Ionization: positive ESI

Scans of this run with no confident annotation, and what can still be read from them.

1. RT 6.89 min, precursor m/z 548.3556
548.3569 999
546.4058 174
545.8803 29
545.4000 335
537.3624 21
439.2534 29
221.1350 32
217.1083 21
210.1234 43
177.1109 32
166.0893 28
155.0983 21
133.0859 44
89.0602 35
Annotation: By mass alone: 133.0859 C6H13O3+, 89.0602 C4H9O2+.

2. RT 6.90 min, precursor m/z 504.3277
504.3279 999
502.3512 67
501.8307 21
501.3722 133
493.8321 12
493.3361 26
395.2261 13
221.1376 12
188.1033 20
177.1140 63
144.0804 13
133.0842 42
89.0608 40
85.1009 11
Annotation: By mass alone: 144.0804 C10H10N+, 85.1009 C6H13+.

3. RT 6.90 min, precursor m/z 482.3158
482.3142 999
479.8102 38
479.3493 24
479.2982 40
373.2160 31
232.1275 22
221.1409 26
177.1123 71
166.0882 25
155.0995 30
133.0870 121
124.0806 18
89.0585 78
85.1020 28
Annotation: By mass alone: 85.1020 C6H13+.

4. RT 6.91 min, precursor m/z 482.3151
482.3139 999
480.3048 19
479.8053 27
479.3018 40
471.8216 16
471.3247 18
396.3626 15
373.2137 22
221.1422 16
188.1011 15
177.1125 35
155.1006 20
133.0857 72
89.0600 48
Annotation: By mass alone: 89.0600 C4H9O2+. Often a marker: 89.0600 (polyethylene glycol unit); isomers are possible.

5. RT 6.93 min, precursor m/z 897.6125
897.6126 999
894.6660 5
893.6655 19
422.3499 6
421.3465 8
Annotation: Ion formula probably C44H90NaO16+. This ion alone may not settle the call.

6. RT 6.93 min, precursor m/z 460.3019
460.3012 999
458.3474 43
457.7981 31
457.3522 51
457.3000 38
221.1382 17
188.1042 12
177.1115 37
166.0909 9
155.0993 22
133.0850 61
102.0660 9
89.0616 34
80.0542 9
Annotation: By mass alone: 102.0660 C3H8N3O+.

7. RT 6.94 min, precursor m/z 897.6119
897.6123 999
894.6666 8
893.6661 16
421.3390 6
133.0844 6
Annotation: Ion formula probably C44H90NaO16+. This ion alone may not settle the call.

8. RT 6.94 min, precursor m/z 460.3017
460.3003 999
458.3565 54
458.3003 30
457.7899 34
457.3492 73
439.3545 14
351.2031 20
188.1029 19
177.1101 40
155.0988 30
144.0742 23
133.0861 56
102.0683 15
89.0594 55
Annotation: By mass alone: 133.0861 C6H13O3+, 89.0594 C4H9O2+. Often a marker: 133.0861 (polyethylene glycol unit), 89.0594 (polyethylene glycol unit); isomers are possible.

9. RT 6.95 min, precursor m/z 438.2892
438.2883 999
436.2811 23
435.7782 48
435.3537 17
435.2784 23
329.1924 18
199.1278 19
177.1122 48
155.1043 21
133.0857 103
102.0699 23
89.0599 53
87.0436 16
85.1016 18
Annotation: By mass alone: 89.0599 C4H9O2+, 87.0436 C4H7O2+, 85.1016 C6H13+. Often a marker: 89.0599 (polyethylene glycol unit); isomers are possible.

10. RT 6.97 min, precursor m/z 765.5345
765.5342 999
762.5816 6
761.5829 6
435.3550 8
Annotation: Ion formula probably C38H78NaO13+. This ion alone may not settle the call.

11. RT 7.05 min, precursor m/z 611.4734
611.4735 999 C32H67O10+ (precursor)
415.2542 245 C18H39O10+ (C14H28 lost)
329.3055 169 C20H41O3+
309.1933 59
286.2828 71
285.2787 219 C18H37O2+
265.1649 72 C12H25O6+
241.2531 62 C16H33O+
221.1387 153 C10H21O5+
177.1121 467 C8H17O4+
133.0852 536 C6H13O3+
117.0915 111 C6H13O2+
89.0597 565 C4H9O2+
85.1010 88 C6H13+
Annotation: Likely CCCCCCCCCCCCCCOCCOCCOCCOCCOCCOCCOCCOCCOCCO or a close isomer (C32H66O10, [M+H]+).
Candidates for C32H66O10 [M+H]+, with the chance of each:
- CCCCCCCCCCCCCCOCCOCCOCCOCCOCCOCCOCCOCCOCCO 0.72
- none of these 0.28

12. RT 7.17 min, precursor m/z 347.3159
347.3151 287 C20H43O4+ (precursor)
197.2212 52
152.0979 52
151.0962 999 C6H15O4+ (C14H28 lost)
133.0860 373
127.1487 50 C9H19+
113.1343 61
107.0702 94 C4H11O3+
99.1193 68
90.0629 42
89.0600 965
85.1002 175
Annotation: Likely 2-[2-(2-tetradecoxyethoxy)ethoxy]ethanol, CCCCCCCCCCCCCCOCCOCCOCCO or a close isomer (C20H42O4, [M+H]+). Class: Organooxygen compounds.
Candidates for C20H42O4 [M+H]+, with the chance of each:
- 2-[2-(2-tetradecoxyethoxy)ethoxy]ethanol, CCCCCCCCCCCCCCOCCOCCOCCO 0.72
- none of these 0.28

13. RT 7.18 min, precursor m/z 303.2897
303.2923 59 C18H39O3+ (precursor)
127.1470 80
113.1355 76
108.0722 50
107.0706 999 C4H11O3+ (C14H28 lost)
90.0601 57
89.0583 505
85.0992 120
Annotation: Ion formula probably C18H39O3+. A better scan would help confirm this.
Candidates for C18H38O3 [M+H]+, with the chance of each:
- 2-(2-tetradecoxyethoxy)ethanol, CCCCCCCCCCCCCCOCCOCCO 0.10
- 2-methoxy-3-tetradecoxypropan-1-ol, CCCCCCCCCCCCCCOCC(CO)OC 0.06
- 2-(2-tetradecan-4-yloxyethoxy)ethanol, CCCCCCCCCCC(CCC)OCCOCCO 0.05
- 2-(2-tetradecan-7-yloxyethoxy)ethanol, CCCCCCCC(CCCCCC)OCCOCCO 0.03
- 2-[2-(8-ethyldodecan-6-yloxy)ethoxy]ethanol, CCCCCC(CC(CC)CCCC)OCCOCCO 0.03
- none of these 0.73

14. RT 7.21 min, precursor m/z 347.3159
347.3153 248 C20H43O4+ (precursor)
197.2269 66 C14H29+ (C6H14O4 lost)
152.0980 54
151.0962 999 C6H15O4+ (C14H28 lost)
141.1650 55
133.0853 200
113.1299 47
111.1178 42 C8H15+
99.1159 43
90.0636 59
89.0598 859
85.1014 137 C6H13+
Annotation: Likely 2-[2-(2-tetradecoxyethoxy)ethoxy]ethanol, CCCCCCCCCCCCCCOCCOCCOCCO or a close isomer (C20H42O4, [M+H]+).
Candidates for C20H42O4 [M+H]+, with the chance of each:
- 2-[2-(2-tetradecoxyethoxy)ethoxy]ethanol, CCCCCCCCCCCCCCOCCOCCOCCO 0.72
- none of these 0.28

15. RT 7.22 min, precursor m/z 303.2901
155.1779 43
113.1342 56
107.0703 999 C4H11O3+ (C14H28 lost)
107.0462 61
99.1171 49 C7H15+
89.0595 464
85.1003 195 C6H13+
Annotation: Ion formula probably C18H39O3+. A better scan would help confirm this.
Candidates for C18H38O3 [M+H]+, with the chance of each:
- 2-(2-tetradecoxyethoxy)ethanol, CCCCCCCCCCCCCCOCCOCCO 0.10
- 2-methoxy-3-tetradecoxypropan-1-ol, CCCCCCCCCCCCCCOCC(CO)OC 0.06
- 2-(2-tetradecan-4-yloxyethoxy)ethanol, CCCCCCCCCCC(CCC)OCCOCCO 0.05
- 2-(2-tetradecan-7-yloxyethoxy)ethanol, CCCCCCCC(CCCCCC)OCCOCCO 0.03
- 2-[2-(8-ethyldodecan-6-yloxy)ethoxy]ethanol, CCCCCC(CC(CC)CCCC)OCCOCCO 0.03
- none of these 0.73
